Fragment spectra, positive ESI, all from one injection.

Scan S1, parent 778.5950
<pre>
778.6010[19] = C42H85NO9P+ precursor
339.2953[5]
184.0738[100] = C5H15NO4P+
</pre>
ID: Likely formula C42H84NO9P ([M+H]+, ion C42H85NO9P+). A better scan would help confirm this. (p = 0.70). tR 10.7 min.

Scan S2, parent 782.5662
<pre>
782.5699[27] = C44H81NO8P+ precursor
779.5585[6]
461.2045[9]
184.0732[100] = C5H15NO4P+
124.9989[5] = C2H6O4P+
</pre>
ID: Probably PC 36:4, C44H80NO8P, as [M+H]+. (p = 0.82). tR 8.9 min.

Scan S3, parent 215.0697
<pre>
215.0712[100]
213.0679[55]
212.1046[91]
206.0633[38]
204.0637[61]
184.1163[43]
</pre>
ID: Likely calcium adduct ion: CaC8H14N3Na+. (p = 0.57). tR 5.6 min.

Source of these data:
Acquired on: maXis
Study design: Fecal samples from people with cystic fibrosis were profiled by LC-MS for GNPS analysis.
Sample metadata: run type: standard
Title: CF Fecal study
Tags: cystic fibrosis, fecal
